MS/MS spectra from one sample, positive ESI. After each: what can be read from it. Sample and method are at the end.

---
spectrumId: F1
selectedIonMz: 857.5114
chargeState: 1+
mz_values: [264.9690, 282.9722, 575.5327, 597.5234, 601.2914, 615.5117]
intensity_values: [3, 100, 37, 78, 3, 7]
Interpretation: Tentatively the lipid PI 34:2 (C43H79O13P, [M+Na]+). This scan alone may not settle the call. It comes off at 908 s.

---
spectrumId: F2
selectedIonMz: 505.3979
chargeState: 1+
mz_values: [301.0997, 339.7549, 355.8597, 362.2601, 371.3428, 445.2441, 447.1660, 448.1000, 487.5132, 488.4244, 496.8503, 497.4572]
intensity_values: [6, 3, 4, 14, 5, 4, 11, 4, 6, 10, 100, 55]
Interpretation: Tentative composition C30H53N2O4+. This scan alone may not settle the call. Much of the strong signal is not assigned to this ion. It comes off at 913 s.

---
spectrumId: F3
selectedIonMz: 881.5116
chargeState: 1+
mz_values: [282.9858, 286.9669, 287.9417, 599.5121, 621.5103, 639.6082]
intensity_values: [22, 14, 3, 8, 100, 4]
ann: [null, null, null, "C34H73NaO4P+", null, null]
Interpretation: Tentative composition C45H79NaO13P+. It comes off at 903 s.

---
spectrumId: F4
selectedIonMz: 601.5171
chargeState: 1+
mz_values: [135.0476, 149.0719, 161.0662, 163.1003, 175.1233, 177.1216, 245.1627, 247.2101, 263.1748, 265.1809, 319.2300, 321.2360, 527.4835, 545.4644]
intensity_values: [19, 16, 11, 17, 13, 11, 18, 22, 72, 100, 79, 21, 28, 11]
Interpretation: The ion is C39H69O4+. This scan alone may not settle the call. Much of the strong signal is not assigned to this ion. It comes off at 920 s.

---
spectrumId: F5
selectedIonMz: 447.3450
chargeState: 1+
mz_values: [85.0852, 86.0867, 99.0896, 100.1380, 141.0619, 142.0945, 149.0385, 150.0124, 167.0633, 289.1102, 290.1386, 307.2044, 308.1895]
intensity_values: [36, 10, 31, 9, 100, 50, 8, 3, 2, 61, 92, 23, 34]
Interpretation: Tentative composition C28H47O4+. This scan alone may not settle the call. Much of the strong signal is not assigned to this ion. It comes off at 910 s.

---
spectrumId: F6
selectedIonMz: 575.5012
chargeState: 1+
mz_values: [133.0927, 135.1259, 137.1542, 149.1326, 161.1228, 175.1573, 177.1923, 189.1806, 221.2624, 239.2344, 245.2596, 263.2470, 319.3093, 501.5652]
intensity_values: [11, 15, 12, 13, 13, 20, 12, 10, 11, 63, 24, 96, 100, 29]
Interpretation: The ion is C37H67O4+. This scan alone may not settle the call. Much of the strong signal is not assigned to this ion. It comes off at 909 s.

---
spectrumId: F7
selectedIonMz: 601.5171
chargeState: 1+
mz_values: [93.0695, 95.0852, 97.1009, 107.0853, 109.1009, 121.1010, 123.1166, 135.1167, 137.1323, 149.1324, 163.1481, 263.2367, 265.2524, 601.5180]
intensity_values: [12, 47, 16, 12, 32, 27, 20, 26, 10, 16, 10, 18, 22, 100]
ann: ["C7H9+", "C7H11+", "C7H13+", "C8H11+", "C8H13+", "C9H13+", "C9H15+", "C10H15+", "C10H17+", "C11H17+", "C12H19+", "C18H31O+", "C18H33O+", "precursor"]
Interpretation: Ion C39H69O4+, likely [M+H-H2O]+ of C39H70O5; structure open. It comes off at 919 s.

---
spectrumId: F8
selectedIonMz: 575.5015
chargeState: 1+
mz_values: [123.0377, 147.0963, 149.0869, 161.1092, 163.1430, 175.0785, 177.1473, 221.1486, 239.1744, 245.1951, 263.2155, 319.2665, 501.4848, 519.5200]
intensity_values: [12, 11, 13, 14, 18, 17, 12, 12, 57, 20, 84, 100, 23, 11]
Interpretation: Tentative composition C37H67O4+. This scan alone may not settle the call. Much of the strong signal is not assigned to this ion. It comes off at 901 s.

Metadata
Organism or sample type: Homo sapiens
Mass spectrometer: LTQ Velos ETD
Clinical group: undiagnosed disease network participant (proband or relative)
Material: blood plasma
Method: LC-MS/MS lipidomics positive mode
Dataset: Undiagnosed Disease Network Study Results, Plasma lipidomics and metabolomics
